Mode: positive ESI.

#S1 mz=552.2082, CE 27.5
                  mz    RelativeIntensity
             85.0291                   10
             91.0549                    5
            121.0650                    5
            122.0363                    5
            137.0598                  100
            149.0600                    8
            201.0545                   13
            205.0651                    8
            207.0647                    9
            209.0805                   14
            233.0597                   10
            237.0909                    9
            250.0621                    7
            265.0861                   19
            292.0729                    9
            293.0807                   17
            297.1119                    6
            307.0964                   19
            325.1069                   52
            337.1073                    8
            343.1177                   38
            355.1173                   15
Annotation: Tentatively Aegineoside, COc1cc(C2Oc3c(OC)cc(C=CC(=O)O)cc3C2CO)ccc1OC1OC(CO)C(O)C(O)C1O or a related isomer (C26H30O12, [M+NH4]+). Class: 2-arylbenzofuran flavonoids. Confidence 0.51.
Annotated peaks: 355.1173 = C20H19O6+ | 343.1177 = C19H19O6+ | 325.1069 = C19H17O5+ | 297.1119 = C18H17O4+ | 293.0807 = C18H13O4+ | 265.0861 = C17H13O3+ | 237.0909 = C16H13O2+ | 233.0597 = C16H9O2+ | 209.0805 = C11H13O4+ | 207.0647 = C11H11O4+ | 205.0651 = C15H9O+ | 201.0545 = C12H9O3+ | 149.0600 = C9H9O2+ | 137.0598 = C8H9O2+ | 121.0650 = C8H9O+ | 91.0549 = C7H7+ | 85.0291 = C4H5O2+

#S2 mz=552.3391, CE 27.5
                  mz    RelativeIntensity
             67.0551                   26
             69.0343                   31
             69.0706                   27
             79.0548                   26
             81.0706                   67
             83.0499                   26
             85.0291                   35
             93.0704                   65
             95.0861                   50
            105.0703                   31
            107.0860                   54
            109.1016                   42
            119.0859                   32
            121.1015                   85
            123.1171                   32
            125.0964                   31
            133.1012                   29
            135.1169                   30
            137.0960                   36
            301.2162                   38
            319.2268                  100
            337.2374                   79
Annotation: C26H50NO11+; most likely C26H46O11 as [M+NH4]+. No structure assigned. Confidence 0.91.
Annotated peaks: 301.2162 = C20H29O2+ | 137.0960 = C9H13O+ | 135.1169 = C10H15+ | 133.1012 = C10H13+ | 125.0964 = C8H13O+ | 123.1171 = C9H15+ | 121.1015 = C9H13+ | 119.0859 = C9H11+ | 109.1016 = C8H13+ | 107.0860 = C8H11+ | 105.0703 = C8H9+ | 95.0861 = C7H11+ | 93.0704 = C7H9+ | 85.0291 = C4H5O2+ | 83.0499 = C5H7O+ | 81.0706 = C6H9+ | 79.0548 = C6H7+ | 69.0706 = C5H9+ | 69.0343 = C4H5O+ | 67.0551 = C5H7+

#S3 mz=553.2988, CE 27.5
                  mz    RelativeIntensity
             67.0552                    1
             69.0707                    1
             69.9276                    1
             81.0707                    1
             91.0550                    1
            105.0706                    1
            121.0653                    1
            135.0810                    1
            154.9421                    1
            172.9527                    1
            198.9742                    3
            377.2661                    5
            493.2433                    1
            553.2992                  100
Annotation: Neutral losses: C6H8O6 to 377.2661. Low-mass fragments fit 135.0810 C9H11O+, 121.0653 C8H9O+.

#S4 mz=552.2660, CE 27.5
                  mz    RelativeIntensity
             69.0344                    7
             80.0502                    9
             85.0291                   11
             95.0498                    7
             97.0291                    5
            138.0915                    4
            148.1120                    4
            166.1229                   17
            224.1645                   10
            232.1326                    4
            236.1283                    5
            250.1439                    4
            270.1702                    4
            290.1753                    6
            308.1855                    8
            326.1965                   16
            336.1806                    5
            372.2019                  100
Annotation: Best ion formula, uncertain: C24H42NO13+. Confidence 0.58.
Annotated peaks: 372.2019 = C18H30NO7+ | 326.1965 = C17H28NO5+ | 308.1855 = C17H26NO4+ | 290.1753 = C17H24NO3+ | 270.1702 = C14H24NO4+ | 250.1439 = C14H20NO3+ | 236.1283 = C13H18NO3+ | 232.1326 = C14H18NO2+ | 224.1645 = C13H22NO2+ | 166.1229 = C10H16NO+ | 97.0291 = C5H5O2+ | 95.0498 = C6H7O+ | 85.0291 = C4H5O2+ | 69.0344 = C4H5O+

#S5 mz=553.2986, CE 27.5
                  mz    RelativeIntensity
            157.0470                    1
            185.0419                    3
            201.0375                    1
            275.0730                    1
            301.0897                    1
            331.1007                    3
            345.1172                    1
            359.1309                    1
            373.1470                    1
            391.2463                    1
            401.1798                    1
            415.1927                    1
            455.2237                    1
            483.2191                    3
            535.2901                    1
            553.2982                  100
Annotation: A weak lead: MGMG 18:3;O, C27H46O10, [M+Na]+. Confidence 0.61.
Annotated peaks: 553.2982 = C27H46NaO10+ (precursor) | 483.2191 = C22H36NaO10+ (loss of C5H10) | 455.2237 = C21H36NaO9+ (loss of C6H10O) | 415.1927 = C18H32NaO9+ | 391.2463 = C21H36NaO5+ | 373.1470 = C15H26NaO9+ | 359.1309 = C14H24NaO9+ | 345.1172 = C15H21O9+ | 331.1007 = C12H20NaO9+ | 301.0897 = C11H18NaO8+ | 275.0730 = C9H16NaO8+ | 201.0375 = C6H10NaO6+ | 185.0419 = C6H10NaO5+ | 157.0470 = C5H10NaO4+

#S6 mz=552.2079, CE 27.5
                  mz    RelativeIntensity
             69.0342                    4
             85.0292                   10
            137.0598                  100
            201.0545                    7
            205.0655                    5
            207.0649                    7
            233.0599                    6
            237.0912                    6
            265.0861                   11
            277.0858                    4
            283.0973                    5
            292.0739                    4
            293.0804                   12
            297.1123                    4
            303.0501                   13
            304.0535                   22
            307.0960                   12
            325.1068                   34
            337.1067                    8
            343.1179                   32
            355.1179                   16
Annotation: Tentatively Aegineoside, COc1cc(C2Oc3c(OC)cc(C=CC(=O)O)cc3C2CO)ccc1OC1OC(CO)C(O)C(O)C1O or a related isomer (C26H30O12, [M+NH4]+). Confidence 0.51.
Annotated peaks: 355.1179 = C20H19O6+ | 343.1179 = C19H19O6+ | 325.1068 = C19H17O5+ | 303.0501 = C15H11O7+ | 297.1123 = C18H17O4+ | 293.0804 = C18H13O4+ | 283.0973 = C17H15O4+ | 277.0858 = C18H13O3+ | 265.0861 = C17H13O3+ | 237.0912 = C16H13O2+ | 233.0599 = C16H9O2+ | 207.0649 = C11H11O4+ | 205.0655 = C15H9O+ | 201.0545 = C12H9O3+ | 137.0598 = C8H9O2+ | 85.0292 = C4H5O2+ | 69.0342 = C4H5O+

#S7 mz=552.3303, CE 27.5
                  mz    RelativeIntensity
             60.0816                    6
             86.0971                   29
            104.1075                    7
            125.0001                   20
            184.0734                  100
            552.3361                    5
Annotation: A weak lead: LPC 18:2;O2, C26H50NO9P, [M+H]+. Confidence 0.89.
Annotated peaks: 552.3361 = C26H51NO9P+ (precursor) | 184.0734 = C5H15NO4P+ | 125.0001 = C2H6O4P+ | 104.1075 = C5H14NO+ | 86.0971 = C5H12N+ | 60.0816 = C3H10N+

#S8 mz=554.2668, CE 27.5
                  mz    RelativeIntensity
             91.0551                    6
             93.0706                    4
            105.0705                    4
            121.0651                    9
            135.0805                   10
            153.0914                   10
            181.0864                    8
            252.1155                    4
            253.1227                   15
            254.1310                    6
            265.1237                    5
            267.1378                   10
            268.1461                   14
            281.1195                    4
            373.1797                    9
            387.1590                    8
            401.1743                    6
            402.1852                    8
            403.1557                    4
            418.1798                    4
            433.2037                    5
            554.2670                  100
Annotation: Formula candidates: C31H41NO6P+ 0.33. Low-mass fragments fit 153.0914 C9H13O2+, 135.0805 C9H11O+, 121.0651 C8H9O+, 105.0705 C8H9+.

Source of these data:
Source given for the study: Stemona japonica
MS platform: Q Exactive
Study: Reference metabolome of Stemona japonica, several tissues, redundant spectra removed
